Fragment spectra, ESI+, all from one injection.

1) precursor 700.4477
**STRONG (> 20 %)** 359.3157 [C21H43O4+],341.3051 [C21H41O3+],95.0861 [C7H11+],71.0863 [C5H11+],57.0703 [C4H9+]
**WEAK (≤ 20 %)** 267.2683 [C18H35O+],163.0603 [C6H11O5+],145.0497 [C6H9O4+],109.1016 [C8H13+],97.1018 [C7H13+],97.0290 [C5H5O2+],91.0396 [C3H7O3+],85.1019 [C6H13+],85.0291 [C4H5O2+],83.0862 [C6H11+],81.0706 [C6H9+],67.0551 [C5H7+],61.0293 [C2H5O2+]
Interpretation: Ion formula probably C33H66NO14+. Energy setting: 27.5.

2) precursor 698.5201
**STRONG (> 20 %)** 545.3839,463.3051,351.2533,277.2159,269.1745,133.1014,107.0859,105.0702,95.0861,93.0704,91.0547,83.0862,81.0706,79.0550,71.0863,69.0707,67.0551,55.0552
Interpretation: Small ions: 133.1014 C10H13+, 107.0859 C8H11+, 105.0702 C8H9+, 95.0861 C7H11+, 93.0704 C7H9+, 91.0547 C7H7+, 83.0862 C6H11+. Possible markers: 91.0547 (benzyl or tropylium). Energy setting: 27.5.

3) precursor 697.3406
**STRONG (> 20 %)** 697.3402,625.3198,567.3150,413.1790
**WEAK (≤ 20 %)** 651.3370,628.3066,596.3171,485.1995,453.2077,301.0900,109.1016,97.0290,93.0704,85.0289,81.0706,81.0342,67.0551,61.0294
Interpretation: Small ions: 109.1016 C8H13+, 97.0290 C5H5O2+, 93.0704 C7H9+, 85.0289 C4H5O2+. Formula candidates: C33H54NaO14+ (77% of fragment height); C42H50ClN2O5+ (81% of fragment height). Energy setting: 27.5.

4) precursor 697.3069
**STRONG (> 20 %)** 291.0865 [C15H15O6+],177.0548 [C10H9O3+],167.0342 [C8H7O4+],145.0285 [C9H5O2+],97.0290 [C5H5O2+]
**WEAK (≤ 20 %)** 309.0969 [C15H17O7+],245.0811 [C14H13O4+],217.0860 [C13H13O3+],209.1538 [C13H21O2+],199.0755 [C13H11O2+],189.0913 [C12H13O2+],157.0650 [C11H9O+],149.0963 [C10H13O+],149.0236 [C8H5O3+],129.0703 [C10H9+],117.0339 [C8H5O+],93.0341 [C6H5O+],65.0394 [C5H5+]
Interpretation: Ion formula probably C34H49O15+. Confidence 0.75. Energy setting: 27.5.

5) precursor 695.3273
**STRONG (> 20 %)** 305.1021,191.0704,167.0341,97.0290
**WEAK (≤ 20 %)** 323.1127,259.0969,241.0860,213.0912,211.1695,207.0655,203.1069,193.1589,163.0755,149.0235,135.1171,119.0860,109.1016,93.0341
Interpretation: Formula candidates: C35H51O14+ (100% of fragment height). Top candidate: [M+H]+ of C35H50O14. If C35H51O14+: fragment formulas: 323.1127 C16H19O7+, 305.1021 C16H17O6+, 259.0969 C15H15O4+, 241.0860 C15H13O3+, 213.0912 C14H13O2+, 211.1695 C13H23O2+, 207.0655 C11H11O4+, 203.1069 C13H15O2+, 193.1589 C13H21O+, 191.0704 C11H11O3+, 167.0341 C8H7O4+, 163.0755 C10H11O2+, 149.0235 C8H5O3+, 135.1171 C10H15+, 119.0860 C9H11+, 109.1016 C8H13+, 97.0290 C5H5O2+, 93.0341 C6H5O+. Energy setting: 27.5.

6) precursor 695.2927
**STRONG (> 20 %)** 373.1396 [C19H21N2O6+],313.1183 [C17H17N2O4+]
**WEAK (≤ 20 %)** 341.1134 [C18H17N2O5+],295.1079 [C17H15N2O3+],267.1130 [C16H15N2O2+],253.0973 [C15H13N2O2+],239.1179 [C15H15N2O+],225.1024 [C14H13N2O+],211.0865 [C13H11N2O+],168.0659 [C8H10NO3+],108.0450
Interpretation: C35H43N4O11+; most likely C35H42N4O11 as [M+H]+. No structure assigned. Confidence 0.81. Energy setting: 27.5.

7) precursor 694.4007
**STRONG (> 20 %)** 447.2743,267.1592 [C15H23O4+],255.1591 [C14H23O4+],135.1169 [C10H15+],93.0704 [C7H9+],81.0342 [C5H5O+],79.0550 [C6H7+],67.0551 [C5H7+]
**WEAK (≤ 20 %)** 465.2848,193.1225 [C12H17O2+],119.0859 [C9H11+],107.0860 [C8H11+],95.0497 [C6H7O+],91.0548 [C7H7+],83.0862 [C6H11+],81.0706 [C6H9+],57.0344 [C3H5O+],55.0552 [C4H7+]
Interpretation: C33H60NO14+; most likely C33H56O14 as [M+NH4]+. No structure assigned. Confidence 0.95. Energy setting: 27.5.

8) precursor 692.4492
**STRONG (> 20 %)** 184.0734 [C5H15NO4P+],86.0971 [C5H12N+]
**WEAK (≤ 20 %)** 692.4496 [C35H67NO10P+ (precursor)],125.0000 [C2H6O4P+],71.0737,60.0816 [C3H10N+]
Interpretation: Ion formula probably C35H67NO10P+. Energy setting: 27.5.

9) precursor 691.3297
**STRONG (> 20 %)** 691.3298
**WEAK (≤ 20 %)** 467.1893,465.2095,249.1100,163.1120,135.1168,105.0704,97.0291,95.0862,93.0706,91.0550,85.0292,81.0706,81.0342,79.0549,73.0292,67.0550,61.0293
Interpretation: Small ions: 163.1120 C11H15O+, 135.1168 C10H15+, 105.0704 C8H9+, 97.0291 C5H5O2+, 95.0862 C7H11+, 81.0706 C6H9+, 81.0342 C5H5O+, 79.0549 C6H7+. Formula candidates: C34H52NaO13+ (71% of fragment height). Energy setting: 27.5.

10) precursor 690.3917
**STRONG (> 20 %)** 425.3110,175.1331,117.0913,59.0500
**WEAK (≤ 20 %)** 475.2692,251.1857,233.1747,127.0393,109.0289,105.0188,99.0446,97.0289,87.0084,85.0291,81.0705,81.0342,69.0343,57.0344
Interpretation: Small ions: 127.0393 C6H7O3+, 117.0913 C6H13O2+, 109.0289 C6H5O2+, 97.0289 C5H5O2+, 85.0291 C4H5O2+. Energy setting: 27.5.

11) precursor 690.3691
**STRONG (> 20 %)** 493.2796 [C27H41O8+],475.2691,285.1696 [C15H25O5+],283.1540 [C15H23O5+],267.1593 [C15H23O4+],227.1278 [C12H19O4+],211.1329 [C12H19O3+],193.1226 [C12H17O2+],163.1119 [C11H15O+],145.1013 [C11H13+],135.1170 [C10H15+],95.0861 [C7H11+],93.0704 [C7H9+],91.0548 [C7H7+],81.0706 [C6H9+],81.0342 [C5H5O+],79.0549 [C6H7+],67.0550 [C5H7+]
Interpretation: A weak lead: MGDG 24:5;O4, C33H52O14, [M+NH4]+. Confidence 0.52. Energy setting: 27.5.

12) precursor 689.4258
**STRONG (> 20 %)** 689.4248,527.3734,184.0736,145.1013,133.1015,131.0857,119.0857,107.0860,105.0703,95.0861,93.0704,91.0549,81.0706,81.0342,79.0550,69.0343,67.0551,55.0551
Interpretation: Neutral losses: C6H10O5 to 527.3734. Small ions: 145.1013 C11H13+, 133.1015 C10H13+, 131.0857 C10H11+, 119.0857 C9H11+, 107.0860 C8H11+, 105.0703 C8H9+, 95.0861 C7H11+, 93.0704 C7H9+, 91.0549 C7H7+, 81.0342 C5H5O+. Possible markers: 91.0549 (benzyl or tropylium). Energy setting: 27.5.

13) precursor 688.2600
**STRONG (> 20 %)** 268.0816 [C12H14NO6+],249.1124 [C14H17O4+],231.1017 [C14H15O3+],124.0396 [C6H6NO2+],106.0292 [C6H4NO+]
**WEAK (≤ 20 %)** 250.0710 [C12H12NO5+],233.1173 [C14H17O3+],219.1017 [C13H15O3+],187.0753 [C12H11O2+],170.0727,167.0702 [C9H11O3+],159.0806 [C11H11O+],131.0857 [C10H11+],129.0701 [C10H9+],109.0288 [C6H5O2+],81.0343 [C5H5O+],78.0346 [C5H4N+],69.0343 [C4H5O+]
Interpretation: Ion formula probably C34H42NO14+. Confidence 0.79. Energy setting: 27.5.

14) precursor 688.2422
**STRONG (> 20 %)** 387.1440 [C21H23O7+],191.0703 [C11H11O3+],163.0755 [C10H11O2+],151.0391 [C8H7O3+],137.0598 [C8H9O2+],131.0493 [C9H7O+]
**WEAK (≤ 20 %)** 355.1175 [C20H19O6+],263.0915 [C14H15O5+],193.0320 [C10H9O2S+],181.0495 [C9H9O4+],167.0703 [C9H11O3+],163.0389 [C9H7O3+],148.0520,147.0441 [C9H7O2+],119.0495 [C8H7O+],103.0547 [C8H7+],97.0289 [C5H5O2+],91.0548 [C7H7+]
Interpretation: Ion formula probably C34H42NO12S+. Confidence 0.53. Energy setting: 27.5.

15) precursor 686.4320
**STRONG (> 20 %)** 345.3000 [C20H41O4+],327.2894 [C20H39O3+],95.0861 [C7H11+],81.0706 [C6H9+],71.0863 [C5H11+],57.0708 [C4H9+]
**WEAK (≤ 20 %)** 253.2529 [C17H33O+],163.0601 [C6H11O5+],145.0497 [C6H9O4+],109.1018 [C8H13+],97.1017 [C7H13+],97.0291 [C5H5O2+],91.0396 [C3H7O3+],85.1019 [C6H13+],85.0291 [C4H5O2+],83.0862 [C6H11+],67.0551 [C5H7+],61.0293 [C2H5O2+]
Interpretation: Ion formula probably C32H64NO14+. Energy setting: 27.5.

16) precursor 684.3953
**STRONG (> 20 %)** 487.3057 [C29H43O6+],281.1749 [C16H25O4+],147.1169 [C11H15+],119.0858 [C9H11+],105.0704 [C8H9+],93.0705 [C7H9+],91.0548 [C7H7+],81.0706 [C6H9+],79.0550 [C6H7+],67.0551 [C5H7+]
**WEAK (≤ 20 %)** 207.1382 [C13H19O2+],171.1169 [C13H15+],129.0703 [C10H9+],107.0860 [C8H11+],95.0861 [C7H11+],95.0497 [C6H7O+],83.0498 [C5H7O+],55.0551 [C4H7+]
Interpretation: C35H58NO12+; most likely C35H54O12 as [M+NH4]+. No structure assigned. Confidence 0.76. Energy setting: 27.5.

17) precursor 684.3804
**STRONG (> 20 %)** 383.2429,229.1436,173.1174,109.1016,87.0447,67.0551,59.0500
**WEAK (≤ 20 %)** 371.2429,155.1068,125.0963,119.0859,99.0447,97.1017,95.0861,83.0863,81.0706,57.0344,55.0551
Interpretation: Small ions: 173.1174 C9H17O3+, 155.1068 C9H15O2+, 125.0963 C8H13O+, 119.0859 C9H11+, 109.1016 C8H13+, 99.0447 C5H7O2+, 97.1017 C7H13+, 95.0861 C7H11+, 87.0447 C4H7O2+. Energy setting: 27.5.

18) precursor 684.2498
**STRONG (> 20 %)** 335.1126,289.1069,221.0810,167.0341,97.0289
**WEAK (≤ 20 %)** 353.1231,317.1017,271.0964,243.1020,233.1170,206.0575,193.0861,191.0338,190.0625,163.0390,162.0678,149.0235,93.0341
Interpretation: Formula candidates: C31H42NO16+ (100% of fragment height). Top candidate: [M+NH4]+ of C31H38O16. If C31H42NO16+: assigned ions: 353.1231 C17H21O8+, 335.1126 C17H19O7+, 317.1017 C17H17O6+, 289.1069 C16H17O5+, 271.0964 C16H15O4+, 243.1020 C15H15O3+, 233.1170 C14H17O3+, 221.0810 C12H13O4+, 193.0861 C11H13O3+, 191.0338 C10H7O4+, 167.0341 C8H7O4+, 163.0390 C9H7O3+, 149.0235 C8H5O3+, 97.0289 C5H5O2+, 93.0341 C6H5O+. Energy setting: 27.5.

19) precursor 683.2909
**STRONG (> 20 %)** 277.0706 [C14H13O6+],167.0341 [C8H7O4+],163.0391 [C9H7O3+],97.0289 [C5H5O2+]
**WEAK (≤ 20 %)** 295.0818 [C14H15O7+],231.0653 [C13H11O4+],209.1526,203.0702 [C12H11O3+],191.1430 [C13H19O+],185.0599 [C12H9O2+],175.0754 [C11H11O2+],149.0963 [C10H13O+],145.0284 [C9H5O2+],135.0441 [C8H7O2+],129.0699 [C10H9+],101.1159,100.1126,93.0341 [C6H5O+]
Interpretation: C33H47O15+; most likely C33H46O15 as [M+H]+. No structure assigned. Confidence 0.84. Energy setting: 27.5.

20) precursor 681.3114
**STRONG (> 20 %)** 291.0862 [C15H15O6+],211.1693 [C13H23O2+],177.0547 [C10H9O3+],167.0341 [C8H7O4+],145.0285 [C9H5O2+],97.0289 [C5H5O2+]
**WEAK (≤ 20 %)** 309.0968 [C15H17O7+],245.0810 [C14H13O4+],227.0705 [C14H11O3+],217.0860 [C13H13O3+],193.1588 [C13H21O+],189.0910 [C12H13O2+],157.0651 [C11H9O+],149.0235 [C8H5O3+],135.1169 [C10H15+],117.0338 [C8H5O+],109.1016 [C8H13+],93.0341 [C6H5O+]
Interpretation: Ion formula probably C34H49O14+. Confidence 0.81. Energy setting: 27.5.

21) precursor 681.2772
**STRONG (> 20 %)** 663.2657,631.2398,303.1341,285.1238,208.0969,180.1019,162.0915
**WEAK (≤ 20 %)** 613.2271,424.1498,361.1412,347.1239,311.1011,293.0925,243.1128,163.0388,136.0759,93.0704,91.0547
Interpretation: Small ions: 136.0759 C8H10NO+, 93.0704 C7H9+, 91.0547 C7H7+. Formula candidates: C34H41N4O11+ (100% of fragment height). Energy setting: 27.5.

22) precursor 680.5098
**STRONG (> 20 %)** 627.4624 [C39H63O6+ (2 H2O + NH3 lost)],545.3839,351.2527 [C21H35O4+],277.2163 [C18H29O2+],179.1432 [C12H19O+],135.1171 [C10H15+],121.1016 [C9H13+],119.0859 [C9H11+],107.0859 [C8H11+],105.0704 [C8H9+],99.0810 [C6H11O+],95.0860 [C7H11+],93.0705 [C7H9+],91.0548 [C7H7+],81.0706 [C6H9+],79.0550 [C6H7+],71.0863 [C5H11+],67.0551 [C5H7+]
Interpretation: Ion formula probably C39H70NO8+. Confidence 0.59. Energy setting: 27.5.

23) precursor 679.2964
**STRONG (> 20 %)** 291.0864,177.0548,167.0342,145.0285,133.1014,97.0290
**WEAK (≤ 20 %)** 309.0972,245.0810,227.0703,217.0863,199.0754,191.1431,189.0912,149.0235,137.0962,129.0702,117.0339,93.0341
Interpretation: Formula candidates: C34H47O14+ (97% of fragment height). Top candidate: [M+H]+ of C34H46O14. If C34H47O14+: fragment formulas: 309.0972 C15H17O7+, 291.0864 C15H15O6+, 245.0810 C14H13O4+, 227.0703 C14H11O3+, 217.0863 C13H13O3+, 199.0754 C13H11O2+, 191.1431 C13H19O+, 189.0912 C12H13O2+, 177.0548 C10H9O3+, 167.0342 C8H7O4+, 149.0235 C8H5O3+, 145.0285 C9H5O2+, 137.0962 C9H13O+, 133.1014 C10H13+, 129.0702 C10H9+, 117.0339 C8H5O+, 97.0290 C5H5O2+, 93.0341 C6H5O+. Energy setting: 27.5.

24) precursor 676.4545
**STRONG (> 20 %)** 184.0735 [C5H15NO4P+],86.0971 [C5H12N+]
**WEAK (≤ 20 %)** 676.4561 [C35H67NO9P+ (precursor)],125.0001 [C2H6O4P+],71.0738,60.0817 [C3H10N+]
Interpretation: Ion formula probably C35H67NO9P+. Energy setting: 27.5.

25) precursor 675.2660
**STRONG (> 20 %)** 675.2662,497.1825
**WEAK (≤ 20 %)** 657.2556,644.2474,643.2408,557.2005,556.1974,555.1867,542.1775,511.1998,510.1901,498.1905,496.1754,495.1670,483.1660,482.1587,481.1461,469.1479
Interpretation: Neutral losses: H2O to 657.2556, CH4O to 643.2408. Formula candidates: C33H41F2N4O7S+ (100% of fragment height); C35H39N4O10+ (96% of fragment height). Top candidate: [M+H]+ of C33H40F2N4O7S. If C33H41F2N4O7S+: fragments: 657.2556 C33H39F2N4O6S+, 643.2408 C32H37F2N4O6S+, 556.1974 C30H32F2NO5S+. Energy setting: 27.5.

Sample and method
Source given for the study: Coffea arabica
Acquired on: Q Exactive
Dataset: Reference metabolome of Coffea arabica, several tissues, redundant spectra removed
